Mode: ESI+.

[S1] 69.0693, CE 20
41.038[100] C3H5+ (loss of C2H4)
44.196[13]
52.281[13]
The ion is C5H9+. This ion alone may not settle the call. Estimated probability 0.97. Retention time: 6.3 min.

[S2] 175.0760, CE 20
40.025[14]
41.038[52] C3H5+
43.017[8] C2H3O+
53.003[12] C3HO+
53.038[6] C4H5+
55.017[11] C3H3O+
55.054[16] C4H7+
57.033[18] C3H5O+
61.009[54] C2H5S+
67.053[14] C5H7+
69.069[100] C5H9+
70.071[10]
71.058[10]
73.064[17] C4H9O+
73.076[7]
77.039[13] C6H5+ (loss of C2H10O2S)
103.055[13] C8H7+ (loss of H8O2S)
117.032[7]
Best ion formula, uncertain: C8H15O2S+. This ion alone may not settle the call. Estimated probability 0.82. Retention time: 6.3 min.

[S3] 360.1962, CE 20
43.017[53] C2H3O+
53.038[10] C4H5+
55.053[23] C4H7+
57.033[14] C3H5O+
60.081[26] C3H10N+
72.078[13]
83.072[11]
97.049[11]
97.064[16] C6H9O+
121.062[9]
125.058[12] C7H9O2+
137.108[18]
139.073[23]
140.074[10]
144.101[10] C7H14NO2+
147.079[9] C10H11O+
160.072[9]
166.085[10] C9H12NO2+
167.032[10] C8H7O4+
167.067[15]
170.021[11]
185.079[26] C9H13O4+
207.097[9]
237.108[11]
265.104[17] C14H17O5+ (loss of C3H13NO2)
283.114[17] C14H19O6+ (loss of C3H11NO)
344.164[11]
360.197[100] C17H30NO7+ (precursor)
Best ion formula, uncertain: C17H30NO7+. A better scan would help confirm this. Estimated probability 0.74. Retention time: 6.3 min.

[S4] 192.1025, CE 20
41.038[42] C3H5+
43.018[8] C2H3O+
44.020[3]
44.049[7] C2H6N+
45.033[5] C2H5O+
53.000[5] C3HO+
55.054[8] C4H7+
61.009[60] C2H5S+
69.069[100] C5H9+
70.072[4]
73.064[14] C4H9O+
175.077[5] C8H15O2S+ (loss of NH3)
176.079[4]
Best ion formula, uncertain: C8H18NO2S+. Estimated probability 0.85. Retention time: 6.3 min.

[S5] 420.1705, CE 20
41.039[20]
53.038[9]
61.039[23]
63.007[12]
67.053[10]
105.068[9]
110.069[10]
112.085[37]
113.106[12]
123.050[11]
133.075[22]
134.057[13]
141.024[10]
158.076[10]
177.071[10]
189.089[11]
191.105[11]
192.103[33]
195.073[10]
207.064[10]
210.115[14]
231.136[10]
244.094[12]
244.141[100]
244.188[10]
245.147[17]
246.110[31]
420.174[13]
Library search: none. Formula candidates: C21H24F2N3O4+ (100% of fragment height). Neutral losses: C6H8O6 to 244.141. Small ions: 113.106 C6H13N2+, 41.039 C3H5+. Retention time: 6.3 min.

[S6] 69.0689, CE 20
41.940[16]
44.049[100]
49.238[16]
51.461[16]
Best ion formula, uncertain: C5H9+. This ion alone may not settle the call. Much of the strong signal is not assigned to this ion. Retention time: 6.3 min.

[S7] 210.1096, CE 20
41.038[100] C3H5+
43.017[40] C2H3O+
43.054[19] C3H7+
55.017[32] C3H3O+
55.054[22] C4H7+
59.047[19] C3H7O+
62.059[16] C2H8NO+
66.048[15]
69.069[68] C5H9+
70.064[88] C4H8N+
73.028[45] C3H5O2+
73.065[14] C4H9O+
80.049[18] C5H6N+
81.029[14]
96.042[68] C5H6NO+
97.046[18]
107.061[11]
107.083[18] C8H11+
115.052[11]
125.068[53]
134.085[13]
137.071[14]
147.067[15]
153.071[16]
154.048[12] C7H8NO3+ (loss of C4H8)
164.147[10]
193.120[13]
210.110[60] C11H16NO3+ (precursor)
The ion is C11H16NO3+. A better scan would help confirm this. Estimated probability 0.94. Retention time: 6.3 min.

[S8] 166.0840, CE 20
41.047[88]
43.053[100] C3H7+
44.056[57]
48.988[12]
50.014[96]
53.038[89] C4H5+
79.050[96]
79.105[12]
96.044[76] C5H6NO+ (loss of C4H6O)
109.043[12]
118.064[51] C8H8N+ (loss of CH4O2)
119.047[54] C8H7O+ (loss of CH5NO)
120.081[38] C8H10N+ (loss of CH2O2)
120.931[12]
153.174[12]
158.131[12]
Best ion formula, uncertain: C9H12NO2+. A better scan would help confirm this. Estimated probability 0.85. Retention time: 6.3 min.
Chance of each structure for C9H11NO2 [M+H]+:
O=C1CC2C(C=CC23CC3)N1O 9%
C#CC1(OC(N)=O)CC=CCC1 (in silico) 3%
not listed 88%

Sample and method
Sample origin: Homo sapiens
Mass spectrometer: Bruker TIMS tof MS
This injection: material: urine; extract: untreated raw urine; chromatography: Reversed phase; Bruker Intensity Solo 1.8 C18-2 (2.1 × 100 mm 1.8 μm 90 Å); sample source: Urine; factor: Metabolite peak Area
Project: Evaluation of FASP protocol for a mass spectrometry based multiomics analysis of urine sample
